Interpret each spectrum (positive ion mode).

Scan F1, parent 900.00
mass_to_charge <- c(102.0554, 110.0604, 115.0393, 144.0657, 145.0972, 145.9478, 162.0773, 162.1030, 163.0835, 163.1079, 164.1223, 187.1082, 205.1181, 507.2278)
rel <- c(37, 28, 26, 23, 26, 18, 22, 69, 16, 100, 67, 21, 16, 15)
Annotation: Small ions: 163.1079 C6H15N2O3+, 162.1030 C9H12N3+, 162.0773 C7H8N5+, 145.0972 C6H13N2O2+, 144.0657 C6H10NO3+, 115.0393 C5H7O3+, 110.0604 C6H8NO+, 102.0554 C4H8NO2+. No formula scored well. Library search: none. Retention 0.6 min.

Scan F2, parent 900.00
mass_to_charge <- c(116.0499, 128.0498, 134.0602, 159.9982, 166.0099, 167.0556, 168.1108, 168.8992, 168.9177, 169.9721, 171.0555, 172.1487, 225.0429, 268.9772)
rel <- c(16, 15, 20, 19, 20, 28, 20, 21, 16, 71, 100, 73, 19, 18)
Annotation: Small ions: 128.0498 C9H6N+, 116.0499 C8H6N+. No formula scored well. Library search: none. Retention 0.5 min.

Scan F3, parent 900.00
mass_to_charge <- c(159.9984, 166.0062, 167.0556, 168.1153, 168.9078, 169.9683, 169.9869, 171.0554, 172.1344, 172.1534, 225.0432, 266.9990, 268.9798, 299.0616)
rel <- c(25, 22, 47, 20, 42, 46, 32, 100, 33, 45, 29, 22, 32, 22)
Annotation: No formula scored well. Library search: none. Retention 0.5 min.

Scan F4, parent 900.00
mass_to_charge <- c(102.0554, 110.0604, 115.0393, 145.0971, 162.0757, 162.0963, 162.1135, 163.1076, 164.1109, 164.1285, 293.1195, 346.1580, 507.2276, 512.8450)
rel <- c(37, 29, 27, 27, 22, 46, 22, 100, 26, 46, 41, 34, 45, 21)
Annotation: Small ions: 164.1285 C7H18NO3+, 163.1076 C6H15N2O3+, 145.0971 C6H13N2O2+, 115.0393 C5H7O3+, 110.0604 C6H8NO+, 102.0554 C4H8NO2+. No formula scored well. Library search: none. Retention 0.6 min.

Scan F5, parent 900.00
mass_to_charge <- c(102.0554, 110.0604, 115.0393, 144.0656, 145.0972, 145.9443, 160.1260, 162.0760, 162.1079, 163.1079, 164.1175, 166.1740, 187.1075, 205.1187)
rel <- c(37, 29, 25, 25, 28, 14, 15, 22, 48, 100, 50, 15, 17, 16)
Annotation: Small ions: 163.1079 C6H15N2O3+, 162.0760 C6H12NO4+, 145.0972 C6H13N2O2+, 144.0656 C6H10NO3+, 115.0393 C5H7O3+, 110.0604 C6H8NO+, 102.0554 C4H8NO2+. No formula scored well. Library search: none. Retention 0.6 min.

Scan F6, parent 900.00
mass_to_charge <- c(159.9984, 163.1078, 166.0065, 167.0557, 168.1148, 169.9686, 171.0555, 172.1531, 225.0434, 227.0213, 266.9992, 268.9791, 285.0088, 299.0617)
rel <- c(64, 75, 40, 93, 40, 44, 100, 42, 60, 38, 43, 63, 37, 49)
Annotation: Small ions: 163.1078 C6H15N2O3+. No formula scored well. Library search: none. Retention 0.6 min.

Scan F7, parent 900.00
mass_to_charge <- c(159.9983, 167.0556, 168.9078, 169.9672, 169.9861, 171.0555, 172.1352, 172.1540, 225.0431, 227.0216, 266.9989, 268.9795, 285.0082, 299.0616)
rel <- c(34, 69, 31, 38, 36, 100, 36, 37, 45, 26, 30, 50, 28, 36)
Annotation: No formula scored well. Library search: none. Retention 0.5 min.

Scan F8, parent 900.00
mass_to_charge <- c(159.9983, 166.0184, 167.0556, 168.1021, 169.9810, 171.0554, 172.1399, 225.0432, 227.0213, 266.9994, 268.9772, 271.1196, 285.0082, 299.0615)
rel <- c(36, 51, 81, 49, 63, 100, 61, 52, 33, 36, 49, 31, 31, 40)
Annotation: Small ions: 168.1021 C9H14NO2+. No formula scored well. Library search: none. Retention 0.6 min.

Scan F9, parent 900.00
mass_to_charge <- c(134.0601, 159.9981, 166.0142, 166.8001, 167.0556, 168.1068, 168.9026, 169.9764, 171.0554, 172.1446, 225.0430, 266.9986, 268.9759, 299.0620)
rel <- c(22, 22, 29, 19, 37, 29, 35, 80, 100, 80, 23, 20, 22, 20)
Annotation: Small ions: 172.1446 C8H18N3O+. No formula scored well. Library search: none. Retention 0.5 min.

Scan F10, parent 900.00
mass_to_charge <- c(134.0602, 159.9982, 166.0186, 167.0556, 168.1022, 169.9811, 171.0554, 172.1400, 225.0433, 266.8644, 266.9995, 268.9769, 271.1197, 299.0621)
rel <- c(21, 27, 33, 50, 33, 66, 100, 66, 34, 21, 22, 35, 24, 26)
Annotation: Small ions: 168.1022 C9H14NO2+. No formula scored well. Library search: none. Retention 0.5 min.

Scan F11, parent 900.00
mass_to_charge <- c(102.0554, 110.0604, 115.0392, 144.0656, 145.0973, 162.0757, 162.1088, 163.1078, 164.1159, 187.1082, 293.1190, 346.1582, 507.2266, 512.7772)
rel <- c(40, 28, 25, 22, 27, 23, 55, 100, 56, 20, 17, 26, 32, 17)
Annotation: Small ions: 163.1078 C6H15N2O3+, 145.0973 C6H13N2O2+, 144.0656 C6H10NO3+, 115.0392 C5H7O3+, 110.0604 C6H8NO+, 102.0554 C4H8NO2+. No formula scored well. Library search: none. Retention 0.6 min.

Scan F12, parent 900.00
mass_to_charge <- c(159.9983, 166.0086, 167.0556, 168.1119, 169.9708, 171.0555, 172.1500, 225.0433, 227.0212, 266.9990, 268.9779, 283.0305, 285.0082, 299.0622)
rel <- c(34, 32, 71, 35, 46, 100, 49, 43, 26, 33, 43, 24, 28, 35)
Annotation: No formula scored well. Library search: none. Retention 0.5 min.

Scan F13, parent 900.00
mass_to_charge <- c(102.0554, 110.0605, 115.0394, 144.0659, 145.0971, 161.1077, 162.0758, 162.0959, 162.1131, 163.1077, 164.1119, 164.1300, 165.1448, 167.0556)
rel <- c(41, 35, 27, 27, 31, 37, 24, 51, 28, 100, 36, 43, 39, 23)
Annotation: Small ions: 163.1077 C6H15N2O3+, 162.1131 C7H16NO3+, 161.1077 C10H13N2+, 145.0971 C6H13N2O2+, 144.0659 C6H10NO3+, 115.0394 C5H7O3+, 110.0605 C6H8NO+, 102.0554 C4H8NO2+. No formula scored well. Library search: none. Retention 0.6 min.

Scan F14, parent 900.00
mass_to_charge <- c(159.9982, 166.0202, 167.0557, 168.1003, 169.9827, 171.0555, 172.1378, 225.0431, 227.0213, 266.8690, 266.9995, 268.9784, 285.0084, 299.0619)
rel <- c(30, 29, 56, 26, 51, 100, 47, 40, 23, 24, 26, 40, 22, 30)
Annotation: No formula scored well. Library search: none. Retention 0.5 min.

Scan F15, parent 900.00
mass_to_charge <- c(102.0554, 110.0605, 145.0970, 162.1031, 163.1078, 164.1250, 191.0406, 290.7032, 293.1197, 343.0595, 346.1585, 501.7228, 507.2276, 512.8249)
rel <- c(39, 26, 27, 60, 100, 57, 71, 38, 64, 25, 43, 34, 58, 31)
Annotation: Small ions: 163.1078 C6H15N2O3+, 162.1031 C9H12N3+, 145.0970 C6H13N2O2+, 110.0605 C6H8NO+, 102.0554 C4H8NO2+. No formula scored well. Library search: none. Retention 0.6 min.

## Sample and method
Acquired on: Q Exactive HF
Preparation in this study: Mixture of known natural product standards analysed on a Q Exactive HF with DDA MS/MS or all-ion fragmentation.
Method: all ion fragmentation (AIF), Q Exactive HF
Material: mixture of known natural products
Run type: standard
Project: DDA MS/MS and AIF of a mixture of known Natural Products.
